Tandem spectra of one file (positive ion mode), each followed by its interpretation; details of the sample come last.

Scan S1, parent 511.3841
57.071  17 <C4H9+> / 59.050  3 / 71.086  18 <C5H11+> / 73.065  4 / 74.097  3 / 85.102  16 <C6H13+>
87.045  5 <C4H7O2+> / 89.060  100 <C4H9O2+> / 107.071  2 / 133.086  34 <C6H13O3+> / 177.112  5 <C8H17O4+> / 216.965  4
Call: Tentatively CCCCCCCCCCOCCOCCOCCOCCOCCOCCOCCOCCO or a related isomer (C26H54O9, [M+H]+). Retention time: 9.9 min.
Chance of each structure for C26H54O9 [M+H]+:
CCCCCCCCCCOCCOCCOCCOCCOCCOCCOCCOCCO (62%)
something else (38%)

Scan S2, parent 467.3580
57.071  16 <C4H9+> / 71.086  17 <C5H11+> / 73.065  2 / 85.102  15 <C6H13+> / 87.045  4 <C4H7O2+> / 89.060  100 <C4H9O2+>
107.071  2 / 133.086  36 <C6H13O3+> / 177.112  5 <C8H17O4+> / 217.186  2
Call: Tentatively CCCCCCCCCCOCCOCCOCCOCCOCCOCCOCCO or a related isomer (C24H50O8, [M+H]+). Retention time: 9.9 min.
Chance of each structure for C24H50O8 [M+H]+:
CCCCCCCCCCOCCOCCOCCOCCOCCOCCOCCO (56%)
something else (44%)

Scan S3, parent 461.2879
69.070  6 <C5H9+> / 74.097  11 / 81.070  9 <C6H9+> / 83.086  6 <C6H11+> / 93.070  8 <C7H9+> / 95.086  9 <C7H11+>
105.070  7 <C8H9+> / 107.085  7 <C8H11+> / 109.065  9 <C7H9O+> / 109.101  7 <C8H13+> / 119.086  9 <C9H11+> / 121.101  9 <C9H13+>
123.080  7 <C8H11O+> / 133.101  8 <C10H13+> / 135.080  8 <C9H11O+> / 145.101  10 <C11H13+> / 147.117  6 <C11H15+> / 159.117  7 <C12H15+>
169.100  6 <C8H18KO+> / 183.117  7 <C14H15+> / 303.332  7 / 461.291  100 <C22H46KO7+ (precursor)>
Call: Ion C22H46KO7+, likely [M+K]+ of C22H46O7; structure open. This ion alone may not settle the call. Retention time: 9.9 min.

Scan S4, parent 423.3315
57.071  16 <C4H9+> / 71.086  16 <C5H11+> / 85.102  15 <C6H13+> / 87.045  2 / 89.060  100 <C4H9O2+> / 107.071  2
133.086  34 <C6H13O3+> / 177.112  4 <C8H17O4+>
Call: Tentatively CCCCCCCCCCOCCOCCOCCOCCOCCOCCO or a related isomer (C22H46O7, [M+H]+). Retention time: 9.9 min.
Chance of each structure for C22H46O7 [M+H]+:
CCCCCCCCCCOCCOCCOCCOCCOCCOCCO (60%)
something else (40%)

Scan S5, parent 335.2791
57.071  20 <C4H9+> / 71.086  20 <C5H11+> / 85.102  19 <C6H13+> / 89.060  100 / 107.071  6 <C4H11O3+> / 133.086  32
151.097  5 <C6H15O4+> / 177.112  4 / 195.123  15 <C8H19O5+>
Call: Tentatively 2-[2-[2-(2-decoxyethoxy)ethoxy]ethoxy]ethanol, CCCCCCCCCCOCCOCCOCCOCCO or a related isomer (C18H38O5, [M+H]+). Likely class: Organooxygen compounds. Retention time: 9.9 min.
Chance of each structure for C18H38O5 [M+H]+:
2-[2-[2-(2-decoxyethoxy)ethoxy]ethoxy]ethanol, CCCCCCCCCCOCCOCCOCCOCCO (70%)
something else (30%)

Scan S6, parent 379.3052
57.071  18 <C4H9+> / 71.086  18 <C5H11+> / 85.102  15 <C6H13+> / 89.060  100 <C4H9O2+> / 107.071  2 / 133.086  35 <C6H13O3+>
151.096  2 / 177.112  4 / 239.149  6 <C10H23O6+>
Call: Tentatively 2-[2-[2-[2-(2-decoxyethoxy)ethoxy]ethoxy]ethoxy]ethanol, CCCCCCCCCCOCCOCCOCCOCCOCCO or a related isomer (C20H42O6, [M+H]+). Retention time: 9.9 min.
Chance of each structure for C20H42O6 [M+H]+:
2-[2-[2-[2-(2-decoxyethoxy)ethoxy]ethoxy]ethoxy]ethanol, CCCCCCCCCCOCCOCCOCCOCCOCCO (63%)
CCCCCCC(C)CCOCCOCCOCCOCCOCCO (3%)
something else (34%)

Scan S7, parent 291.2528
57.071  22 <C4H9+> / 71.086  22 <C5H11+> / 85.102  20 <C6H13+> / 89.060  100 / 107.071  5 <C4H11O3+> / 130.086  2
133.086  8 / 151.097  17 <C6H15O4+> / 231.139  2
Call: Tentatively 2-[2-(2-decoxyethoxy)ethoxy]ethanol, CCCCCCCCCCOCCOCCOCCO or a related isomer (C16H34O4, [M+H]+). Likely class: Organooxygen compounds. Retention time: 9.9 min.
Chance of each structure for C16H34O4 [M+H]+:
2-[2-(2-decoxyethoxy)ethoxy]ethanol, CCCCCCCCCCOCCOCCOCCO (53%)
2-[2-(2-decan-2-yloxyethoxy)ethoxy]ethanol, CCCCCCCCC(C)OCCOCCOCCO (4%)
something else (43%)

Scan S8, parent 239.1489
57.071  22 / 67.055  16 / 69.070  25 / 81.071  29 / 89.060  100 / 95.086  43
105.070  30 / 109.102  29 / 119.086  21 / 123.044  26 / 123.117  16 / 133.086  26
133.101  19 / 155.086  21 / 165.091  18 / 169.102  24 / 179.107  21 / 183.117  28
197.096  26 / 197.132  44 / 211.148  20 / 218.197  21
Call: Small ions: 133.086 C6H13O3+, 119.086 C9H11+, 89.060 C4H9O2+, 69.070 C5H9+. Formula: undetermined. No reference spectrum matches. Retention time: 9.9 min.

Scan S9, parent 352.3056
57.071  20 <C4H9+> / 71.086  17 <C5H11+> / 74.097  4 / 81.070  2 / 85.102  19 <C6H13+> / 89.060  100
95.086  2 / 107.071  8 <C4H11O3+> / 133.086  41 / 151.096  6 <C6H15O4+> / 177.113  8 / 195.123  42 <C8H19O5+>
Call: Tentatively 2-[2-[2-(2-decoxyethoxy)ethoxy]ethoxy]ethanol, CCCCCCCCCCOCCOCCOCCOCCO or a related isomer (C18H38O5, [M+NH4]+). Retention time: 9.9 min.
Chance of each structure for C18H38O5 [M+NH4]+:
2-[2-[2-(2-decoxyethoxy)ethoxy]ethoxy]ethanol, CCCCCCCCCCOCCOCCOCCOCCO (58%)
2-[2-[2-[2-(8-methylnonoxy)ethoxy]ethoxy]ethoxy]ethanol, CC(C)CCCCCCCOCCOCCOCCOCCO (8%)
something else (34%)

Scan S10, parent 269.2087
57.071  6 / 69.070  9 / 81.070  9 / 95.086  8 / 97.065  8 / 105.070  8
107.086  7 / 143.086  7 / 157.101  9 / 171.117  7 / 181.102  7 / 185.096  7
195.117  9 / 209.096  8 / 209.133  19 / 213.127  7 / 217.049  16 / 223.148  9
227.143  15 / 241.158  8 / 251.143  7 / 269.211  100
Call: Best ion formula, uncertain: C14H30NaO3+. This ion alone may not settle the call. Retention time: 10.0 min.

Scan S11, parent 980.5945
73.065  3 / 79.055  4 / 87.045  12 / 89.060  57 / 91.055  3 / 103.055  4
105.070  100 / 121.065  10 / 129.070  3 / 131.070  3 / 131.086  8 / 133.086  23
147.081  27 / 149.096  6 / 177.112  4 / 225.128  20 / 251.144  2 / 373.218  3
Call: Small ions: 149.096 C10H13O+, 147.081 C10H11O+, 133.086 C6H13O3+, 131.086 C10H11+, 121.065 C8H9O+, 105.070 C8H9+, 89.060 C4H9O2+, 87.045 C4H7O2+. Formula: undetermined. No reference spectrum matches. Retention time: 10.0 min.

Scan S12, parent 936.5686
73.065  3 / 79.055  4 / 87.045  13 <C4H7O2+> / 89.060  70 <C4H9O2+> / 91.055  5 <C7H7+> / 103.055  3
105.070  100 <C8H9+> / 119.086  2 / 121.065  12 <C8H9O+> / 129.070  3 / 131.086  10 <C10H11+> / 133.086  27 <C6H13O3+>
147.081  42 <C10H11O+> / 149.096  10 <C10H13O+> / 177.112  6 <C8H17O4+> / 181.102  2 / 217.963  2 / 223.111  3
225.128  24 <C16H17O+> / 249.129  3 / 251.143  3 / 373.218  3
Call: Best ion formula, uncertain: C50H82NO15+. Retention time: 10.0 min.

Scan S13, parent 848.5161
73.065  2 / 79.055  3 / 87.045  11 <C4H7O2+> / 89.060  65 / 91.055  3 / 103.055  2
105.070  100 <C8H9+> / 121.065  13 <C8H9O+> / 129.070  3 / 131.086  9 <C10H11+> / 133.086  29 / 147.081  33 <C10H11O+>
149.096  7 <C10H13O+> / 177.112  5 / 223.111  2 / 225.127  22 <C16H17O+> / 249.127  2 / 251.143  2
269.154  3 / 373.216  2
Call: Ion C46H74NO13+, likely [M+NH4]+ of C46H70O13; structure open. Retention time: 10.0 min.
Chance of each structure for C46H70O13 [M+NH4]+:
CC(OCCOCCOCCOCCOCCOCCOCCOCCOCCOCCOCCOCCOc1ccc(C(C)c2ccccc2)cc1)c1ccccc1 (in silico) (11%)
something else (89%)

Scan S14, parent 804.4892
73.065  2 / 79.055  2 / 87.045  10 <C4H7O2+> / 89.060  67 / 91.055  3 / 103.055  3
105.070  100 <C8H9+> / 119.086  2 / 121.065  17 <C8H9O+> / 129.070  2 / 131.086  9 <C10H11+> / 133.086  28
147.081  38 <C10H11O+> / 149.096  9 <C10H13O+> / 177.112  5 / 223.112  2 / 225.127  20 <C16H17O+> / 249.128  3
251.143  2 / 269.153  3
Call: Ion C44H70NO12+, likely [M+NH4]+ of C44H66O12; structure open. Retention time: 10.0 min.

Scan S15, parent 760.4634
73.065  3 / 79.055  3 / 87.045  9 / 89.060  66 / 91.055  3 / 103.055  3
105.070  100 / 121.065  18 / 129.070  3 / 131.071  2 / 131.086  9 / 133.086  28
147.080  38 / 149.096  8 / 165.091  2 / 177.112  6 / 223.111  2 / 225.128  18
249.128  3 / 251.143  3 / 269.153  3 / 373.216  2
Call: Small ions: 149.096 C10H13O+, 147.080 C10H11O+, 133.086 C6H13O3+, 131.086 C10H11+, 121.065 C8H9O+, 105.070 C8H9+, 89.060 C4H9O2+, 87.045 C4H7O2+. Formula: undetermined. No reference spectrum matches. Retention time: 10.0 min.

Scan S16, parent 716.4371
73.065  2 / 74.097  2 / 87.045  8 <C4H7O2+> / 89.060  66 / 91.055  2 / 103.055  2
105.070  100 <C8H9+> / 121.065  22 <C8H9O+> / 131.086  8 <C10H11+> / 133.086  30 / 147.080  31 <C10H11O+> / 149.096  8 <C10H13O+>
165.091  3 / 177.112  6 / 223.112  3 / 225.128  17 <C16H17O+> / 249.127  2 / 251.143  2
269.154  4 <C18H21O2+>
Call: Best ion formula, uncertain: C40H62NO10+. Retention time: 10.1 min.

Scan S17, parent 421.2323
57.071  7 <C4H9+ (*CCCC)> / 69.071  11 <C5H9+> / 74.097  16 / 81.070  9 <C6H9+> / 93.070  9 <C7H9+> / 95.086  9 <C7H11+>
107.086  7 <C8H11+> / 109.102  7 <C8H13+> / 119.086  8 <C9H11+> / 121.101  10 <C9H13+> / 133.101  8 <C10H13+> / 135.081  8 <C9H11O+>
145.101  7 <C11H13+> / 146.982  61 <C2H5NaO4P+> / 171.117  8 <C13H15+> / 173.132  7 / 203.044  13 <C6H13NaO4P+> / 217.776  18
221.056  23 <C6H15NaO5P+> / 303.330  6 / 321.144  58 <C12H27NaO6P+> / 421.233  100 <C18H39NaO7P+ (precursor)>
Call: Likely Tri(butoxyethyl)phosphate, CCCCOCCOP(=O)(OCCOCCCC)OCCOCCCC (C18H39O7P, [M+Na]+). Retention time: 10.1 min.
Chance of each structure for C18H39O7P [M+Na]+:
Tri(butoxyethyl)phosphate, CCCCOCCOP(=O)(OCCOCCCC)OCCOCCCC (82%)
tris[2-(2-methylpropoxy)ethyl] phosphate, CC(C)COCCOP(=O)(OCCOCC(C)C)OCCOCC(C)C (5%)
something else (13%)

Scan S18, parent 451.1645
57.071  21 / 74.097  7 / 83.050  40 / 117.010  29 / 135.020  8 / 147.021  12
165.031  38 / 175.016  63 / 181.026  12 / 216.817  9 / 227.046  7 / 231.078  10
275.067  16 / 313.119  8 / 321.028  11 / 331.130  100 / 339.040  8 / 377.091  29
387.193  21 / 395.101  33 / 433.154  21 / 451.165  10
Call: Best ion formula, uncertain: C19H33O8P2+. Retention time: 10.1 min.

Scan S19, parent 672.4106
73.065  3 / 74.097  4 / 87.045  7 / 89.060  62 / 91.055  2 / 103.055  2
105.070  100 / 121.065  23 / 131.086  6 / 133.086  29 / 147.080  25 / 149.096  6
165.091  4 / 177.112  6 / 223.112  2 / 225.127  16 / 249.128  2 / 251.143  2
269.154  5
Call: Ranked ion formulas (unconfirmed): C38H58NO9+ 0.77. Top candidate: [M+H]+ of C38H57NO9. If C38H58NO9+: fragments: 269.154 C18H21O2+, 225.127 C16H17O+, 165.091 C10H13O2+, 149.096 C10H13O+, 147.080 C10H11O+, 131.086 C10H11+, 121.065 C8H9O+, 105.070 C8H9+, 87.045 C4H7O2+. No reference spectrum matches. Retention time: 10.1 min.

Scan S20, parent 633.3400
74.097  3 / 83.011  4 <C2H4NaO2+> / 111.042  11 <C4H8NaO2+> / 112.050  2 / 127.037  11 <C4H8NaO3+> / 139.073  1 <C6H12NaO2+>
141.053  2 <C5H10NaO3+> / 142.061  1 / 155.068  4 <C6H12NaO3+> / 156.076  3 / 171.063  7 <C6H12NaO4+> / 186.087  2
188.066  2 / 199.094  10 <C8H16NaO4+> / 201.073  1 / 215.089  5 <C8H16NaO5+> / 243.121  2 <C10H20NaO5+> / 271.152  1 <C12H24NaO5+>
287.146  4 / 303.142  3 <C12H24NaO7+> / 303.314  1 / 633.340  100 <C36H50NaO8+ (precursor)>
Call: Best ion formula, uncertain: C36H50NaO8+. This ion alone may not settle the call. Retention time: 10.1 min.

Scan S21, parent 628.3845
74.097  7 / 87.045  7 <C4H7O2+> / 89.060  53 / 91.055  2 / 105.070  100 <C8H9+> / 121.065  25 <C8H9O+>
129.070  2 / 131.086  5 <C10H11+> / 133.086  26 / 147.080  20 <C10H11O+> / 149.096  4 <C10H13O+> / 165.091  6 <C10H13O2+>
177.112  6 / 209.116  2 / 225.127  12 <C16H17O+> / 269.153  5 / 403.234  2
Call: Best ion formula, uncertain: C36H54NO8+. A better scan would help confirm this. Retention time: 10.1 min.

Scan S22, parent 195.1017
57.071  35 <C4H9+> / 67.055  11 <C5H7+> / 69.071  32 <C5H9+> / 71.013  28 <C3H3O2+> / 75.044  11 <C3H7O2+> / 79.055  11 <C6H7+>
81.070  20 <C6H9+> / 83.086  11 <C6H11+> / 93.070  29 <C7H9+> / 95.086  15 <C7H11+> / 107.086  19 <C8H11+ loss of C3H4O3> / 111.081  17 <C7H11O+ loss of C4H4O2>
121.065  33 <C8H9O+ loss of C3H6O2> / 121.101  21 <C9H13+ loss of C2H2O3> / 127.076  66 <C7H11O2+ loss of C4H4O> / 135.081  12 <C9H11O+ loss of C2H4O2> / 135.117  20 / 139.076  100 <C8H11O2+ loss of C3H4O>
163.075  65 <C10H11O2+ loss of CH4O> / 167.085  18 / 167.143  16 / 177.091  17 <C11H13O2+ loss of H2O>
Call: Ion C11H15O3+, likely [M+H]+ of C11H14O3; structure open. Retention time: 10.1 min.

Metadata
Source given for the study: environmental samples
Acquired on: Q Exactive HF
Study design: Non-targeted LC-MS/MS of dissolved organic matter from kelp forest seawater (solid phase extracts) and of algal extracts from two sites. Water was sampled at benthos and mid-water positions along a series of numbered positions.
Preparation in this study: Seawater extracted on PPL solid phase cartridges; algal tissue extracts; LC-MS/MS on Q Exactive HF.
Run details: extract: PPL solid phase extraction; material: seawater dissolved organic matter; setting: kelp forest site 2; water position: Mid_water
Data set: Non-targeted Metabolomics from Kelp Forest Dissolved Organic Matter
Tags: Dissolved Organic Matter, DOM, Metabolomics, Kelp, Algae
